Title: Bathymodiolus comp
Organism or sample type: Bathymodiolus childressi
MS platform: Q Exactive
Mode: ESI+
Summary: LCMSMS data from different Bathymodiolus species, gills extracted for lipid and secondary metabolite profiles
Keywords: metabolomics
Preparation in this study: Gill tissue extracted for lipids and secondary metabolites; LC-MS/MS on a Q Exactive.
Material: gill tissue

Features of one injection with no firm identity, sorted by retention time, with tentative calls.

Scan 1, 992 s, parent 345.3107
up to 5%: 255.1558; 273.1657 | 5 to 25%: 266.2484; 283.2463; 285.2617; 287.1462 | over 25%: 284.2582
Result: Tentative composition C19H41N2O3+. A better scan would help confirm this.

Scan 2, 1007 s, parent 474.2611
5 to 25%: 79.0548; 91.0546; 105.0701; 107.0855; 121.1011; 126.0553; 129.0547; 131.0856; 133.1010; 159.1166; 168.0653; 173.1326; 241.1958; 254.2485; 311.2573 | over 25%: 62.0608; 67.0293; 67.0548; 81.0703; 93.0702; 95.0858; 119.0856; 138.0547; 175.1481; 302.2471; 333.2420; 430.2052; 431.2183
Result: Composition C23H41NO7P+; not identified further. (p = 0.95).
Fragment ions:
  m/z 62.0608 C2H8NO+
  m/z 67.0548 C5H7+
  m/z 79.0548 C6H7+
  m/z 81.0703 C6H9+
  m/z 91.0546 C7H7+
  m/z 93.0702 C7H9+
  m/z 95.0858 C7H11+
  m/z 105.0701 C8H9+
  m/z 107.0855 C8H11+
  m/z 119.0856 C9H11+
  m/z 121.1011 C9H13+
  m/z 126.0553 C6H8NO2+
  m/z 129.0547 C6H9O3+
  m/z 131.0856 C10H11+
  m/z 133.1010 C10H13+
  m/z 138.0547 C7H8NO2+
  m/z 159.1166 C12H15+
  m/z 168.0653 C8H10NO3+
  m/z 173.1326 C13H17+
  m/z 175.1481 C13H19+
  m/z 241.1958 C18H25+
  m/z 254.2485 C16H32NO+

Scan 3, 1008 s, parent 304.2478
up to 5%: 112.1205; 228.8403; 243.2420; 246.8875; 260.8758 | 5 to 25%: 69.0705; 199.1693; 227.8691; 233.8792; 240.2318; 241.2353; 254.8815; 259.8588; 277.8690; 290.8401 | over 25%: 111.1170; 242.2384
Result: Tentatively 2,2,4-Trimethyl-1,3-pentadienol diisobutyrate, CC(C)C(=O)OCC(C)(C)C(OC(=O)C(C)C)C(C)C (C16H30O4, [M+NH4]+). (p = 0.69).
Chance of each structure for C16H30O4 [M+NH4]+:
  2,2,4-Trimethyl-1,3-pentadienol diisobutyrate, CC(C)C(=O)OCC(C)(C)C(OC(=O)C(C)C)C(C)C: 69%
  (3-butanoyloxy-2,2,4-trimethylpentyl) butanoate, CCCC(=O)OCC(C)(C)C(OC(=O)CCC)C(C)C: 5%
  not listed: 26%
Fragment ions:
  m/z 69.0705 C5H9+
  m/z 111.1170 C8H15+
  m/z 199.1693 C12H23O2+

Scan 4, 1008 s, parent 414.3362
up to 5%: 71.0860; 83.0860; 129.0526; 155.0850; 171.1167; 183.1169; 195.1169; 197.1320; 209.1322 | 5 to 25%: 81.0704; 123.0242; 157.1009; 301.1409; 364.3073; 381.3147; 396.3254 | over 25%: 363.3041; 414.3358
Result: Tentative composition C27H44NO2+.

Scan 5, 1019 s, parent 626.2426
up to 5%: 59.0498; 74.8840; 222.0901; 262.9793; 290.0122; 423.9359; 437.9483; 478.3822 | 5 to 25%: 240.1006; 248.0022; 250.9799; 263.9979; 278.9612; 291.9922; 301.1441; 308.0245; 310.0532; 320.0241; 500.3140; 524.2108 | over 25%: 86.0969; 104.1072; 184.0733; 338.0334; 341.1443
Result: By mass alone: 104.1072 C5H14NO+, 86.0969 C5H12N+. No formula scored well. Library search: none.

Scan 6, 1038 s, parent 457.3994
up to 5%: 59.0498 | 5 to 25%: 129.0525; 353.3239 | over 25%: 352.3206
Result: C26H53N2O4+; most likely C26H52N2O4 as [M+H]+. No structure assigned.

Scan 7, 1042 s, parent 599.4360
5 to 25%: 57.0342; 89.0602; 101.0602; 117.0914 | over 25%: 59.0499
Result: Tentatively CC(O)COC(C)COC(C)COC(C)COC(C)COCC(C)OCC(C)OCC(C)OCC(C)OCC(C)O or a related isomer (C30H62O11, [M+H]+). (p = 0.52).
Chance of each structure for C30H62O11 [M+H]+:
  PPG (10), CC(O)COC(C)COC(C)COC(C)COC(C)COC(C)COC(C)COC(C)COC(C)COC(C)CO: 30%
  CC(O)COC(C)COC(C)COC(C)COC(C)COCC(C)OCC(C)OCC(C)OCC(C)OCC(C)O: 13%
  not listed: 57%
Fragment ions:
  m/z 57.0342 C3H5O+
  m/z 59.0499 C3H7O+
  m/z 89.0602 C4H9O2+
  m/z 101.0602 C5H9O2+
  m/z 117.0914 C6H13O2+

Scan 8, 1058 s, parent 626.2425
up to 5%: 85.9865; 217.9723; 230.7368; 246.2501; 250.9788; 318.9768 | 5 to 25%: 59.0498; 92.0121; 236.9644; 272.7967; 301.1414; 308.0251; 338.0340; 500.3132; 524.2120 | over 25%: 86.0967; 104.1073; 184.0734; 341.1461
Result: By mass alone: 104.1073 C5H14NO+, 86.0967 C5H12N+, 59.0498 C3H7O+. No formula scored well. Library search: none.

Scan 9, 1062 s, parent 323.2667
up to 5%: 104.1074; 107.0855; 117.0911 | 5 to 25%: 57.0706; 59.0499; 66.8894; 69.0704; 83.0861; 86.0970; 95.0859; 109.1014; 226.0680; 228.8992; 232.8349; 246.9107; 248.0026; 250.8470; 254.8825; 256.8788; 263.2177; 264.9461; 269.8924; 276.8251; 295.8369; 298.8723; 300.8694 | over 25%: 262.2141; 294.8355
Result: By mass alone: 109.1014 C8H13+, 95.0859 C7H11+, 86.0970 C5H12N+, 83.0861 C6H11+, 69.0704 C5H9+. No formula scored well. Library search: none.

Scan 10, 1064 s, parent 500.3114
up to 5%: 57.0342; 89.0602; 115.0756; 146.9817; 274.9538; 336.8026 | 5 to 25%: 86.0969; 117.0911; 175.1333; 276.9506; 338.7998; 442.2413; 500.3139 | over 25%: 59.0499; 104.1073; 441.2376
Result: C24H48NNaO6P+; most likely C24H48NO6P as [M+Na]+. No structure assigned. (p = 0.97).
Fragment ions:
  m/z 57.0342 C3H5O+
  m/z 59.0499 C3H7O+
  m/z 86.0969 C5H12N+
  m/z 104.1073 C5H14NO+
  m/z 115.0756 C6H11O2+
  m/z 117.0911 C6H13O2+
  m/z 146.9817 C2H5NaO4P+
  m/z 175.1333 C9H19O3+
  m/z 441.2376 C21H39NaO6P+
  m/z 500.3139 C24H48NNaO6P+ (precursor)

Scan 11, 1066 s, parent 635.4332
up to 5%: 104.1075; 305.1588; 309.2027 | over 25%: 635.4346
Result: Composition C31H64NaO11+; not identified further. This ion alone may not settle the call.

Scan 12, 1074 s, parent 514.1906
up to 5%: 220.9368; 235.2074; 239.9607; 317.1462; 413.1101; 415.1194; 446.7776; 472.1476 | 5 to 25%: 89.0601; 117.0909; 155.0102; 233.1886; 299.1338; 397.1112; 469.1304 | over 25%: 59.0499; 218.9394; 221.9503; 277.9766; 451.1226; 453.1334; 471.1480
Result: By mass alone: 117.0909 C6H13O2+, 89.0601 C4H9O2+. No formula scored well. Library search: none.

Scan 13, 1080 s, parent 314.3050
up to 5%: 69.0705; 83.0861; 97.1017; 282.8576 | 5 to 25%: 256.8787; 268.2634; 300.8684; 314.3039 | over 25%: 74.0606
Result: C19H40NO2+; most likely C19H39NO2 as [M+H]+. No structure assigned. (p = 0.79).
Fragment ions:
  m/z 74.0606 C3H8NO+
  m/z 268.2634 C17H34NO+
  m/z 314.3039 C19H40NO2+ (precursor)

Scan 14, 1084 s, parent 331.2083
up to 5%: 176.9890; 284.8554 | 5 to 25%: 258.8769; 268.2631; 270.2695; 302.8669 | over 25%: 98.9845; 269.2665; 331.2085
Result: Tentative composition C15H32NaO6+. This ion alone may not settle the call. Much of the strong signal is not assigned to this ion.

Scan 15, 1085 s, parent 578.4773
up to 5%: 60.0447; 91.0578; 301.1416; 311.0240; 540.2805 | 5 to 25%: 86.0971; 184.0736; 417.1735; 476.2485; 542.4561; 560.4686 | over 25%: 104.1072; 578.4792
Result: Tentative composition C35H64NO5+. (p = 0.69).
Chance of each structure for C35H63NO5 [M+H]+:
  35-Amino-30,31,32,33,34-bacteriohopanepentol, CC(C(O)C(O)C(O)C(O)C(O)CN)C1CCC2(C)C1CCC1(C)C2CCC2C3(C)CCCC(C)(C)C3CCC21C: 7%
  CC1(C)CCCC2(C)C1CCC1(C)C2CCC2C3(C)CCC(C(CO)CC(O)C(O)C(O)C(O)CN)C3CCC21C: 4%
  not listed: 89%
Fragment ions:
  m/z 86.0971 C5H12N+
  m/z 104.1072 C5H14NO+
  m/z 560.4686 C35H62NO4+
  m/z 578.4792 C35H64NO5+ (precursor)

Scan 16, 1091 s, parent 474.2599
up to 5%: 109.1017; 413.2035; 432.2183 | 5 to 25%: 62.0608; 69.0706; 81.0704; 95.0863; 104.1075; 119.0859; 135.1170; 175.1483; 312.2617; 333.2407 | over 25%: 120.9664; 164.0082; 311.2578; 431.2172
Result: Composition C21H42NNaO7P+; not identified further.

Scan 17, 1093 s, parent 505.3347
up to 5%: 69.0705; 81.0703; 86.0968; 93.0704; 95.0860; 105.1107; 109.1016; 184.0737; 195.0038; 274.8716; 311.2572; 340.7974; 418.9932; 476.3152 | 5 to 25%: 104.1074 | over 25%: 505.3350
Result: By mass alone: 104.1074 C5H14NO+, 86.0968 C5H12N+, 69.0705 C5H9+. No formula scored well. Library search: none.

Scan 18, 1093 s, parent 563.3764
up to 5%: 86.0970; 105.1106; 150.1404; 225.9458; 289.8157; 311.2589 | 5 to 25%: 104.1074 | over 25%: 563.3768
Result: By mass alone: 104.1074 C5H14NO+, 86.0970 C5H12N+. No formula scored well. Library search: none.

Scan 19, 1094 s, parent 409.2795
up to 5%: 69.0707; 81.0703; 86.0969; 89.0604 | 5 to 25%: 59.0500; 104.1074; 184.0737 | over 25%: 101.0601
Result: C20H41O8+; most likely C20H40O8 as [M+H]+. No structure assigned. (p = 0.71).
Chance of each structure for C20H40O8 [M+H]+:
  CC(=O)OCC(C)OCC(C)OCC(C)OCC(C)OCC(C)OCC(C)O (in silico): 5%
  CC(=O)OC(C)COC(C)COC(C)COC(C)COC(C)COC(C)CO (in silico): 5%
  not listed: 90%
Fragment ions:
  m/z 59.0500 C3H7O+
  m/z 101.0601 C5H9O2+
